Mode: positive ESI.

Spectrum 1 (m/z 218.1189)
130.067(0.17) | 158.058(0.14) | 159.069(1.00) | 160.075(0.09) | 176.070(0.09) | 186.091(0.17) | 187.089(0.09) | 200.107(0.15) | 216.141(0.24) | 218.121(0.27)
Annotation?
Best ion formula, uncertain: C13H16NO2+. RT 3.0 min.
Fragment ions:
130.067: C9H8N+ (C4H8O2 lost)
158.058: C10H8NO+ (C3H8O lost)
160.075: C10H10NO+ (C3H6O lost)
176.070: C10H10NO2+ (C3H6 lost)
186.091: C12H12NO+ (CH4O lost)
200.107: C13H14NO+ (H2O lost)

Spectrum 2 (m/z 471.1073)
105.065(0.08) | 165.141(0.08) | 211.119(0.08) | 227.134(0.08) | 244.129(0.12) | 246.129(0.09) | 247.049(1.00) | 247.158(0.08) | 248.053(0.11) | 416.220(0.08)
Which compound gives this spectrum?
Composition C26H16N4NaO4+; not identified further. This scan alone may not settle the call. RT 3.3 min.

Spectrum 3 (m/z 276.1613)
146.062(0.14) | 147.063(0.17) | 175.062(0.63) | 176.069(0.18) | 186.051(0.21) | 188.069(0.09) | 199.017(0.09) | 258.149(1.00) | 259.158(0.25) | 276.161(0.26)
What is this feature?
Best ion formula, uncertain: C16H22NO3+. RT 3.4 min.
Fragment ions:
146.062: C9H8NO+
176.069: C10H10NO2+
188.069: C11H10NO2+ (C5H12O lost)
258.149: C16H20NO2+ (H2O lost)
276.161: C16H22NO3+ precursor
Ranked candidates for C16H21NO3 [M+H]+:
Annotine, CC12CC34C5CCCN3CC=CC4(O)C1CC5OC2=O 0.15
3-cyclohexyl-3-hydroxy-6-methoxy-7-methyl-1H-indol-2-one, COc1ccc2c(c1C)NC(=O)C2(O)C1CCCCC1 0.04
none of these 0.81

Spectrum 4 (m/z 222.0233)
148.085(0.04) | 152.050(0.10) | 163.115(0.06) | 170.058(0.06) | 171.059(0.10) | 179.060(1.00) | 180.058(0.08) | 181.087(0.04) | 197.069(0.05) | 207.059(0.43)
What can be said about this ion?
Likely calcium adduct ion: CaC9H12NOS+. RT 3.4 min.

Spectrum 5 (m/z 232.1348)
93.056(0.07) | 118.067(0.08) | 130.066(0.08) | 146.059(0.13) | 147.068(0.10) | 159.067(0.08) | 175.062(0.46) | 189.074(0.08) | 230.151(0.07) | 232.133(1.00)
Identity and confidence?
C14H18NO2+; most likely C14H17NO2 as [M+H]+. No structure assigned. RT 3.5 min.
Fragment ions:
118.067: C8H8N+
130.066: C9H8N+
146.059: C9H8NO+ (C5H10O lost)
232.133: C14H18NO2+ precursor

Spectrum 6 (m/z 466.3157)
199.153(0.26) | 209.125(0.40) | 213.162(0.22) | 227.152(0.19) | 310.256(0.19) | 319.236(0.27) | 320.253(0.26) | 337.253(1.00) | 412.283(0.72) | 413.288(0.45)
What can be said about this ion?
Likely glycocholic acid, CC(CCC(=O)NCC(=O)O)C1CCC2C3C(O)CC4CC(O)CCC4(C)C3CC(O)C12C (C26H43NO6, [M+H]+). Likely class: Steroids and steroid derivatives. RT 3.6 min.
Fragment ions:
213.162: C16H21+
337.253: C24H33O+
412.283: C26H38NO3+ (3 H2O lost)
413.288: C23H41O6+ (C3H3N lost)
Ranked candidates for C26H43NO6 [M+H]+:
glycocholic acid, CC(CCC(=O)NCC(=O)O)C1CCC2C3C(O)CC4CC(O)CCC4(C)C3CC(O)C12C 0.78
CC(CCC(=O)NCC(=O)O)C1CCC2C3(O)CCC4CC(O)CCC4(C)C3CC(O)C12C 0.08
none of these 0.14

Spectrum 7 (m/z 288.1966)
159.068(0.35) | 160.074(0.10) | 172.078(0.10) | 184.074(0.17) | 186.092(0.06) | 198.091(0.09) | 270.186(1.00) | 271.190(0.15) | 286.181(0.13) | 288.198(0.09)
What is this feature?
Best ion formula, uncertain: C18H26NO2+. This scan alone may not settle the call. RT 3.8 min.
Fragment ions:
172.078: C11H10NO+
186.092: C12H12NO+
270.186: C18H24NO+ (H2O lost)
288.198: C18H26NO2+ precursor

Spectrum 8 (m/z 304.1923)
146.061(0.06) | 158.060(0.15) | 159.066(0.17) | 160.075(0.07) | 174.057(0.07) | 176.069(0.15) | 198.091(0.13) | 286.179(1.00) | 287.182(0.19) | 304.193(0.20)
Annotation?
Best ion formula, uncertain: C18H26NO3+. RT 3.9 min.
Fragment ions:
146.061: C9H8NO+
158.060: C10H8NO+
160.075: C10H10NO+
176.069: C10H10NO2+
286.179: C18H24NO2+ (H2O lost)
304.193: C18H26NO3+ precursor

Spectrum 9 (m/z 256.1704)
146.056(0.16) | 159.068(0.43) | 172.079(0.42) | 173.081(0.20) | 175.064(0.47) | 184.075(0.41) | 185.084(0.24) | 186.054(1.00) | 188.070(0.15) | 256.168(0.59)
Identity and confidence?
Likely calcium adduct ion: CaC13H28O2+. RT 4.1 min.

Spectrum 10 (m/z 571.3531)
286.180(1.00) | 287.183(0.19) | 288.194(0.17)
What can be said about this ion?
Best ion formula, uncertain: C36H47N2O4+. This ion alone may not settle the call. RT 4.3 min.
Fragment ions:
286.180: C18H24NO2+
288.194: C18H26NO2+

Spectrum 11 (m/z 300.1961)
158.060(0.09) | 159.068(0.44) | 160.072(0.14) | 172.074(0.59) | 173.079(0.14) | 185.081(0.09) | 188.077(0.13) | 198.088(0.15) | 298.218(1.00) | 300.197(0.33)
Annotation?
C19H26NO2+; most likely C19H25NO2 as [M+H]+. No structure assigned. RT 4.3 min.

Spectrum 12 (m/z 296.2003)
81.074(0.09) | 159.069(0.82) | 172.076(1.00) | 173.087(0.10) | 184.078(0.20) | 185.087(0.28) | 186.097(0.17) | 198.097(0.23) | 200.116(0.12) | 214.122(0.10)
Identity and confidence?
Best ion formula, uncertain: C20H26NO+. This scan alone may not settle the call. RT 4.4 min.
Fragment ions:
172.076: C11H10NO+
184.078: C12H10NO+
214.122: C14H16NO+ (C6H10 lost)

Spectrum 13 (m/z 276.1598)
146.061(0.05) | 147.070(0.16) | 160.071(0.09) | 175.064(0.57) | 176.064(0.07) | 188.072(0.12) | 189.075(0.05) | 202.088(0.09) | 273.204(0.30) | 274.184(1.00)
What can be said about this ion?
C16H22NO3+; most likely C16H21NO3 as [M+H]+. No structure assigned. Some main peaks are unassigned, so the spectrum may be mixed. RT 4.4 min.

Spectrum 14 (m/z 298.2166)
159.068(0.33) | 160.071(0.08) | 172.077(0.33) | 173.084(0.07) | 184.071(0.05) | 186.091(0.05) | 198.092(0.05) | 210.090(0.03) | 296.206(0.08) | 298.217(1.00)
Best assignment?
[M+H]+ of C20H27NO; a weak lead is CCCCCCCCC=CCc1cc(=O)c2ccccc2[nH]1 or something close to it. Likely class: Quinolines and derivatives. RT 4.5 min.
Fragment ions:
172.077: C11H10NO+
186.091: C12H12NO+
198.092: C13H12NO+
298.217: C20H28NO+ precursor
Ranked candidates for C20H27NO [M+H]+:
CCCCCCCCC=CCc1cc(=O)c2ccccc2[nH]1 0.51
2-[(E)-dec-1-enyl]-1-methylquinolin-4-one, CCCCCCCCC=Cc1cc(=O)c2ccccc2n1C 0.06
2-octyl-1-prop-1-enylquinolin-4-one, CC=Cn1c(CCCCCCCC)cc(=O)c2ccccc21 0.04
none of these 0.39

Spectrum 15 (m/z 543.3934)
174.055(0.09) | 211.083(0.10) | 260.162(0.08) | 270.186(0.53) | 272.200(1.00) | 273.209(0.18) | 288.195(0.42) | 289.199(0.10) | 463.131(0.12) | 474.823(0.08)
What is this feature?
Best ion formula, uncertain: C36H51N2O2+. RT 4.5 min.
Fragment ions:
174.055: C10H8NO2+
260.162: C16H22NO2+
270.186: C18H24NO+
272.200: C18H26NO+
288.195: C18H26NO2+

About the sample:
Organism: Pseudomonas aeruginosa
Acquired on: microTOF LC
This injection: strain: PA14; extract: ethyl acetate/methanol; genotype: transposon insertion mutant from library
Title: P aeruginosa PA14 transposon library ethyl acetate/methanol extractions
